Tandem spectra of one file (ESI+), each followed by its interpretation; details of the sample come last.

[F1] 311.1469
**++ 4-15%** 97.0650 [C6H9O+] 121.0627 [C6H10NaO+] 123.0807 [C8H11O+] 125.0211 [C4H6NaO3+] 219.0914 223.0945 [C10H16NaO4+ loss of C4H8O2] 253.1047 [C11H18NaO5+ loss of C3H6O]
**+++ 15-50%** 137.0572 [C6H10NaO2+] 179.0679 [C8H12NaO3+] 181.0840 [C8H14NaO3+] 193.0842 [C9H14NaO3+]
**++++ >50%** 123.0418 [C5H8NaO2+] 237.1104 [C11H18NaO4+ loss of C3H6O2] 311.1465 [C14H24NaO6+ precursor]
Assignment: Likely formula C14H24O6 ([M+Na]+, ion C14H24NaO6+). Eluted at 525 s.

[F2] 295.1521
**++ 4-15%** 93.0573 123.0802 [C8H11O+] 137.0576 [C6H10NaO2+] 181.0839 [C8H14NaO3+] 221.1162 275.2057
**+++ 15-50%** 123.0417 [C5H8NaO2+] 158.9643 179.0680 [C8H12NaO3+] 195.0996 [C9H16NaO3+] 274.7039
**++++ >50%** 90.9768 237.1100 [C11H18NaO4+ loss of C3H6O] 295.1518 [C14H24NaO5+ precursor]
Assignment: Best ion formula, uncertain: C14H24NaO5+. Eluted at 528 s.

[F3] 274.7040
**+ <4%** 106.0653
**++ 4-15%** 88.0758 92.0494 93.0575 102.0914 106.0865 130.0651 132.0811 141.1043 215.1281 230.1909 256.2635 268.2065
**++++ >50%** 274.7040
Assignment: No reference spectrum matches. Formula: undetermined. Eluted at 532 s.

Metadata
Source given for the study: Coral
Mass spectrometer: Q Exactive
Study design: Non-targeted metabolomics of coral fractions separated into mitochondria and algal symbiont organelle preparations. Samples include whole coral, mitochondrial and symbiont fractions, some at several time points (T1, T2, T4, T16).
Dataset: Coral Organelles
Tags: Coral, non-targted metabolomics
Repository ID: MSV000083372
